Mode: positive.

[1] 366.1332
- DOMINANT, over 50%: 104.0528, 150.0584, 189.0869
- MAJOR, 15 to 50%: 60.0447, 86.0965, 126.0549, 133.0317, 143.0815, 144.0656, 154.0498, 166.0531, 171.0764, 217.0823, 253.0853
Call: Ion C13H24N3O7S+, likely [M+H]+ of C13H23N3O7S; structure open. Estimated probability 0.83. Elutes at 1.9 min.
Structure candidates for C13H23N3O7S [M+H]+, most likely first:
14% Thr-Asp-Met, CSCCC(NC(=O)C(CC(=O)O)NC(=O)C(N)C(C)O)C(=O)O
9% Ser-Glu-Met, CSCCC(NC(=O)C(CCC(=O)O)NC(=O)C(N)CO)C(=O)O
8% Asp-Thr-Met, CSCCC(NC(=O)C(NC(=O)C(N)CC(=O)O)C(C)O)C(=O)O
6% Met-Ser-Glu, CSCCC(N)C(=O)NC(CO)C(=O)NC(CCC(=O)O)C(=O)O
63% none of these
Peak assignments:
m/z 60.0447 C2H6NO+
m/z 86.0965 C5H12N+
m/z 104.0528 C4H10NS+
m/z 126.0549 C6H8NO2+
m/z 133.0317 C5H9O2S+
m/z 143.0815 C6H11N2O2+
m/z 144.0656 C6H10NO3+
m/z 150.0584 C5H12NO2S+
m/z 154.0498 C7H8NO3+
m/z 166.0531 C5H12NO3S+
m/z 171.0764 C7H11N2O3+
m/z 189.0869 C7H13N2O4+
m/z 217.0823 C8H13N2O5+
m/z 253.0853 C8H17N2O5S+

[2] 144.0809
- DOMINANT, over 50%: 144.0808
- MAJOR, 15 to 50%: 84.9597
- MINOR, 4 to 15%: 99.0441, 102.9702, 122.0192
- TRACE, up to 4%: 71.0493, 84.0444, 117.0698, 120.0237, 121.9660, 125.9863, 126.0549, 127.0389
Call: Best ion formula, uncertain: C10H10N+. The call may need more than this one scan. Elutes at 2.0 min.

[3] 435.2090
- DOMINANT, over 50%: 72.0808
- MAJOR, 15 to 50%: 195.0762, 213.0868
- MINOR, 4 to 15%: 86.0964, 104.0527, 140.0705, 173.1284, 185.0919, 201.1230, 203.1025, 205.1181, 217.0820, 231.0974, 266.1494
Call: Small ions: 173.1284 C8H17N2O2+, 140.0705 C7H10NO2+, 86.0964 C5H12N+, 72.0808 C4H10N+. Formula candidates: C17H31N4O9+ (score 0.26, explains 92%). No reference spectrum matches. Elutes at 1.8 min.

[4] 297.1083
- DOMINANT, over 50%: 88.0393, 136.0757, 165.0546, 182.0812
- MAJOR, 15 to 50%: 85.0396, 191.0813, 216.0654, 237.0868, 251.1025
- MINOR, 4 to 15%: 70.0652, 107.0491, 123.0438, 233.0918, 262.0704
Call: [M+H]+ of C13H16N2O6; probably Aspartyltyrosine, NC(CC(=O)O)C(=O)NC(Cc1ccc(O)cc1)C(=O)O or a near isomer. Estimated probability 0.72. Elutes at 1.9 min.
Structure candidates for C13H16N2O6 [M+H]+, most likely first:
72% Aspartyltyrosine, NC(CC(=O)O)C(=O)NC(Cc1ccc(O)cc1)C(=O)O
4% NC(CC(=O)NC(Cc1ccc(O)cc1)C(=O)O)C(=O)O
24% none of these
Peak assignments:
m/z 70.0652 C4H8N+
m/z 85.0396 C3H5N2O+
m/z 88.0393 C3H6NO2+
m/z 107.0491 C7H7O+
m/z 123.0438 C7H7O2+
m/z 136.0757 C8H10NO+
m/z 165.0546 C9H9O3+
m/z 182.0812 C9H12NO3+
m/z 191.0813 C10H11N2O2+
m/z 216.0654 C12H10NO3+ (CH7NO3 lost)
m/z 233.0918 C12H13N2O3+ (CH2O2 + H2O lost)
m/z 237.0868 C11H13N2O4+ (C2H4O2 lost)
m/z 251.1025 C12H15N2O4+ (CH2O2 lost)
m/z 262.0704 C13H12NO5+ (H2O + NH3 lost)

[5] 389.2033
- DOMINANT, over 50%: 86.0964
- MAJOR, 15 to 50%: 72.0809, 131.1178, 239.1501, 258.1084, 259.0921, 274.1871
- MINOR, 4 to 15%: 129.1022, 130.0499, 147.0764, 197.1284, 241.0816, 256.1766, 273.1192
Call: [M+H]+ of C16H28N4O7; a weak lead is Leu-Gln-Glu, CC(C)CC(N)C(=O)NC(CCC(N)=O)C(=O)NC(CCC(=O)O)C(=O)O or something close to it. Estimated probability 0.50. Elutes at 1.9 min.
Structure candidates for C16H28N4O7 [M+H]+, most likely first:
17% Ile-Gln-Glu, CCC(C)C(N)C(=O)NC(CCC(N)=O)C(=O)NC(CCC(=O)O)C(=O)O
11% Leu-Gln-Glu, CC(C)CC(N)C(=O)NC(CCC(N)=O)C(=O)NC(CCC(=O)O)C(=O)O
72% none of these
Peak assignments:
m/z 72.0809 C4H10N+
m/z 86.0964 C5H12N+
m/z 129.1022 C6H13N2O+
m/z 130.0499 C5H8NO3+
m/z 131.1178 C6H15N2O+
m/z 147.0764 C5H11N2O3+
m/z 197.1284 C10H17N2O2+
m/z 239.1501 C11H19N4O2+
m/z 241.0816 C10H13N2O5+
m/z 258.1084 C10H16N3O5+
m/z 259.0921 C10H15N2O6+
m/z 273.1192 C10H17N4O5+

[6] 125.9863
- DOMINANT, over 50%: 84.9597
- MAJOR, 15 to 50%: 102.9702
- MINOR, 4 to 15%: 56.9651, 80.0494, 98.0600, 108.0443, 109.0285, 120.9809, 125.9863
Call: Probably not a sample metabolite as such: calcium adduct ion, CaC3H4NO2+. Estimated probability 0.65. Elutes at 1.9 min.

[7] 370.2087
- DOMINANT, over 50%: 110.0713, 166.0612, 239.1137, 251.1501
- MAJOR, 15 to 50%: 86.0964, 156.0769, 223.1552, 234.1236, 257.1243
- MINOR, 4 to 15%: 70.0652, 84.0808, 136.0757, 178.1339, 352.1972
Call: [M+H]+ of C16H27N5O5; a weak lead is CCC(C)C(NC(=O)C(N)Cc1cnc[nH]1)C(=O)NC(C(=O)O)C(C)O or something close to it. Estimated probability 0.50. Elutes at 1.8 min.
Peak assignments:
m/z 70.0652 C4H8N+
m/z 84.0808 C5H10N+
m/z 86.0964 C5H12N+
m/z 110.0713 C5H8N3+
m/z 136.0757 C8H10NO+
m/z 156.0769 C6H10N3O2+
m/z 166.0612 C7H8N3O2+
m/z 178.1339 C10H16N3+
m/z 223.1552 C11H19N4O+
m/z 234.1236 C12H16N3O2+
m/z 239.1137 C10H15N4O3+
m/z 251.1501 C12H19N4O2+
m/z 257.1243 C10H17N4O4+
m/z 352.1972 C16H26N5O4+ (H2O lost)

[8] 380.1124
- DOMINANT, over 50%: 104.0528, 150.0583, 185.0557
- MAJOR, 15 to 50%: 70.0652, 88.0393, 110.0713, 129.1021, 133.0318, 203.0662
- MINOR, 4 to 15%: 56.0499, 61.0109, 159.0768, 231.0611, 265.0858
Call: [M+H]+ of C13H21N3O8S; a weak lead is Asp-Asp-Met, CSCCC(NC(=O)C(CC(=O)O)NC(=O)C(N)CC(=O)O)C(=O)O or something close to it. Estimated probability 0.52. Elutes at 1.8 min.
Structure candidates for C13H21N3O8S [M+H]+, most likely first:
52% Asp-Asp-Met, CSCCC(NC(=O)C(CC(=O)O)NC(=O)C(N)CC(=O)O)C(=O)O
48% none of these
Peak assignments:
m/z 56.0499 C3H6N+
m/z 61.0109 C2H5S+
m/z 70.0652 C4H8N+
m/z 88.0393 C3H6NO2+
m/z 104.0528 C4H10NS+
m/z 110.0713 C5H8N3+
m/z 129.1021 C6H13N2O+
m/z 133.0318 C5H9O2S+
m/z 150.0583 C5H12NO2S+
m/z 159.0768 C6H11N2O3+
m/z 185.0557 C7H9N2O4+
m/z 203.0662 C7H11N2O5+
m/z 231.0611 C8H11N2O6+
m/z 265.0858 C9H17N2O5S+

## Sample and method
Organism listed for the study: Mammalia
Instrument: Q Exactive
Extract: 50% methanol
Material: in vitro digested food
Method: LC-MS/MS, Q Exactive, DDA
Data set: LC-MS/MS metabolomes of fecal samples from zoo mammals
